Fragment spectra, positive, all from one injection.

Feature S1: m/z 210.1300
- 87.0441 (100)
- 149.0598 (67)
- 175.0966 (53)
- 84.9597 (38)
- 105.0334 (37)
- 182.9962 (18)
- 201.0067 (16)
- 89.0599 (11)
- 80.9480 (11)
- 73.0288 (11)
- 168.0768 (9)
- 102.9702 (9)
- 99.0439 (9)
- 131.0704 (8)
No confident formula. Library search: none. RT = 0.2 min

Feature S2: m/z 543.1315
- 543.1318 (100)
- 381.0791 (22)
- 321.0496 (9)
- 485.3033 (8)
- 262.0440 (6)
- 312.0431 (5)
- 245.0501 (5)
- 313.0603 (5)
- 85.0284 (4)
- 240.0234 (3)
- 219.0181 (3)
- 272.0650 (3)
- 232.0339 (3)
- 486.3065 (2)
Mass differences fit C6H10O5 to 381.0791. Likely formula C21H28O15 ([M+Na]+, ion C21H28NaO15+). A better scan would help confirm this. Estimated probability 0.88. RT = 0.3 min

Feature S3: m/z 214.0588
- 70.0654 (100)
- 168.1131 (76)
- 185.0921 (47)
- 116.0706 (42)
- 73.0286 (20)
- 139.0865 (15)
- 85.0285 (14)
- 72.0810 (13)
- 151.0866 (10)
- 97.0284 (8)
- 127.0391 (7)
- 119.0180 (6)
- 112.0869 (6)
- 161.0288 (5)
Likely Citrulline, NC(=O)NCCCC(N)C(=O)O (C6H13N3O3, [M+K]+). This ion alone may not settle the call. Estimated probability 0.82. RT = 0.3 min

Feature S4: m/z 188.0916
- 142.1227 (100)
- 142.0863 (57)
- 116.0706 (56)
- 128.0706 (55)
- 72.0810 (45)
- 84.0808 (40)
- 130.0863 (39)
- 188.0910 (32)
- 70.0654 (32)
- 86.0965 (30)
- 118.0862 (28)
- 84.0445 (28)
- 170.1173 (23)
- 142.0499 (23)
Mass differences fit CH2O2 to 142.0863, C2H6O to 142.0499, C2H4O2 to 128.0706. Likely formula C8H13NO4 ([M+H]+, ion C8H14NO4+). Estimated probability 0.91. RT = 0.4 min

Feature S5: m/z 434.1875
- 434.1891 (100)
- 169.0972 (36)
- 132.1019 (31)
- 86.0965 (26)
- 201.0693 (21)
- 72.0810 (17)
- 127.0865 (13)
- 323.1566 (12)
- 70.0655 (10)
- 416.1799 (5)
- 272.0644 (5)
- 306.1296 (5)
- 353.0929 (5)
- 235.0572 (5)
Likely formula C17H31N5O4S2 ([M+H]+, ion C17H32N5O4S2+). A better scan would help confirm this. Estimated probability 0.74. RT = 0.4 min

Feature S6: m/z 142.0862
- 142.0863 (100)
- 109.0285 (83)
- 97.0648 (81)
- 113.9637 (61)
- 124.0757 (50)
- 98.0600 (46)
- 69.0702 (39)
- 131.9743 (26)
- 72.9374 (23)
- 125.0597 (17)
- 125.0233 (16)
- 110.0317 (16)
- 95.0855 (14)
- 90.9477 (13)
Mass differences fit NH3 to 125.0597, H2O to 124.0757, CH3NO to 97.0648. Composition C7H12NO2+; not identified further. Estimated probability 0.99. RT = 0.4 min

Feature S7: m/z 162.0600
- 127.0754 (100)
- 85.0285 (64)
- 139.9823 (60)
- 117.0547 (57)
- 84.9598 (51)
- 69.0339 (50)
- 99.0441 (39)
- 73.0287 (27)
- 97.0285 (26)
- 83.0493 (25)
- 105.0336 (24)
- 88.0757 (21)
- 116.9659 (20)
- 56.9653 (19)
Small ions: 99.0441 C5H7O2+, 85.0285 C4H5O2+, 69.0339 C4H5O+. No confident formula. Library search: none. RT = 0.5 min

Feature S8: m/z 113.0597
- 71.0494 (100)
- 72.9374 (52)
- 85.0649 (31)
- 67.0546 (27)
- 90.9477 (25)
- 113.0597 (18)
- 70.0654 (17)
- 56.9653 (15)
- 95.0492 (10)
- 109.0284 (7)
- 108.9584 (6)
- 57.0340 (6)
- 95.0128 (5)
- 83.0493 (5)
Mass differences fit CO to 85.0649, C2H2O to 71.0494, CH2O2 to 67.0546. Small ions: 85.0649 C5H9O+, 71.0494 C4H7O+, 67.0546 C5H7+. No confident formula. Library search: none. RT = 0.6 min

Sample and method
Source given for the study: environmental samples
MS platform: Q Exactive
Preparation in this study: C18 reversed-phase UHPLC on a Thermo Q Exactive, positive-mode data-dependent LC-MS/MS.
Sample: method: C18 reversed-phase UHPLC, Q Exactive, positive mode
Data set: EMP 500 Metabolomics
Accession: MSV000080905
